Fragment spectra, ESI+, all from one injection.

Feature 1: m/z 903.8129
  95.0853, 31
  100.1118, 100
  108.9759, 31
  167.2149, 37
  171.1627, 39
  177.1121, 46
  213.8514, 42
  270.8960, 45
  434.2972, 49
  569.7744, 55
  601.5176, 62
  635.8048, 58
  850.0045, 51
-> Best ion formula, uncertain: C56H107N2O6+. This ion alone may not settle the call. Observed at 12.0 min. CE 35.

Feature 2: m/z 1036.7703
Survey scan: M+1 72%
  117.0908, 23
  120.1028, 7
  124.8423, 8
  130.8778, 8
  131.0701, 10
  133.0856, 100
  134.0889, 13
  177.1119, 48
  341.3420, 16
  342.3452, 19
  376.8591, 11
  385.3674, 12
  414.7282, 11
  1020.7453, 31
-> Assigned ions: 385.3674 C24H49O3+, 341.3420 C22H45O2+, 131.0701 C6H11O3+, 117.0908 C6H13O2+. [M+NH4]+ of C52H106O18; a weak lead is CCCCCCCCCCCCCCCCCCOCCOCCOCCOCCOCCOCCOCCOCCOCCOCCOCCOCCOCCOCCOCCOCCOCCO or something close to it. Observed at 12.5 min. CE 35.
Ranked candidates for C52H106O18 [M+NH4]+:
  26% CCCCCCCCCCCCCCCCCCOCCOCCOCCOCCOCCOCCOCCOCCOCCOCCOCCOCCOCCOCCOCCOCCOCCO
  74% something else

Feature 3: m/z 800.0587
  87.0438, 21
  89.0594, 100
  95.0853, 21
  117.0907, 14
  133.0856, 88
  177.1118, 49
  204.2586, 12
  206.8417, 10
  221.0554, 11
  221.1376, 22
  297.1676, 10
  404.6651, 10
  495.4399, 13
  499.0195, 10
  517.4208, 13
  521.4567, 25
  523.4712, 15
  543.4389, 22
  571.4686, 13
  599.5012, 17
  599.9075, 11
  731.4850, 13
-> Low-mass fragments fit 117.0907 C6H13O2+, 95.0853 C7H11+, 89.0594 C4H9O2+, 87.0438 C4H7O2+. The spectrum may be mixed. Observed at 12.0 min. CE 35.

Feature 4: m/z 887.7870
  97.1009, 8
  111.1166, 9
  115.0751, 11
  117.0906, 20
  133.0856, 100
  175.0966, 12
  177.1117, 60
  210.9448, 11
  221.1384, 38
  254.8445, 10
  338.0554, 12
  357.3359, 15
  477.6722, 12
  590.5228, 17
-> Best ion formula, uncertain: C56H104NO6+. Observed at 12.1 min. CE 35.

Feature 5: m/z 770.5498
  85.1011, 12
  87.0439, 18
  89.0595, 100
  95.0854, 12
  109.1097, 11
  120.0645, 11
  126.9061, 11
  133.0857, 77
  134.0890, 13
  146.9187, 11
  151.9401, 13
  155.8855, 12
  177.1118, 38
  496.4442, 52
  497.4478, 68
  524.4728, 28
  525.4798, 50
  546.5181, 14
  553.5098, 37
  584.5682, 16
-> Low-mass fragments fit 95.0854 C7H11+, 89.0595 C4H9O2+, 87.0439 C4H7O2+, 85.1011 C6H13+. The spectrum may be mixed. Observed at 12.0 min. CE 35.

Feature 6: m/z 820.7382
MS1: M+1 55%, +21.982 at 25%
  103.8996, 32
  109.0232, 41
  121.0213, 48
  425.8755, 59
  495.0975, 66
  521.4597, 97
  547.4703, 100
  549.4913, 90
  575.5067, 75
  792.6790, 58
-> Ion C51H98NO6+, likely [M+NH4]+ of C51H94O6; structure open. Observed at 12.8 min. CE 35.

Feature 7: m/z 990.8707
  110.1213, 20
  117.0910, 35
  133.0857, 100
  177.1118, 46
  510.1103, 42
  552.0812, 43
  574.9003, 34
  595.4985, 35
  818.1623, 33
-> Low-mass fragments fit 117.0910 C6H13O2+. Observed at 11.8 min. CE 35.

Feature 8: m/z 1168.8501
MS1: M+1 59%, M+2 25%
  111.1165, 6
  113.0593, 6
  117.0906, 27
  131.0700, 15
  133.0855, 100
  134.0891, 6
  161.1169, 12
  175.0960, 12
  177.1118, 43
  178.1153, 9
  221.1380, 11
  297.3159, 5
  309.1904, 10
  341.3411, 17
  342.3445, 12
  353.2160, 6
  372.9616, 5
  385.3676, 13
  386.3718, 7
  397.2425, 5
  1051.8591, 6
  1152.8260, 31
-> Assigned ions: 341.3411 C22H45O2+, 117.0906 C6H13O2+. [M+NH4]+ of C58H118O21; a weak lead is CCCCCCCCCCCCCCCCCCOCCOCCOCCOCCOCCOCCOCCOCCOCCOCCOCCOCCOCCOCCOCCOCCOCCOCCOCCOCCO or something close to it. Observed at 12.8 min. CE 35.
Ranked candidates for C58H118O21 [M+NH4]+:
  33% CCCCCCCCCCCCCCCCCCOCCOCCOCCOCCOCCOCCOCCOCCOCCOCCOCCOCCOCCOCCOCCOCCOCCOCCOCCOCCO
  67% something else

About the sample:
Organism or sample type: Homo sapiens
Mass spectrometer: Obitrap ID-X Tribrid
Study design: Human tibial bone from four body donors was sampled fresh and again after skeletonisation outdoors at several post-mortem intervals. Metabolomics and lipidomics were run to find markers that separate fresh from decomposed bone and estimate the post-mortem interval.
Clinical group: deceased body donor
Decomposition stage: Fresh
Material: tibial bone
Method: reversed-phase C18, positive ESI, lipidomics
Time: 2-10 days (fresh, pre-placement)
Project: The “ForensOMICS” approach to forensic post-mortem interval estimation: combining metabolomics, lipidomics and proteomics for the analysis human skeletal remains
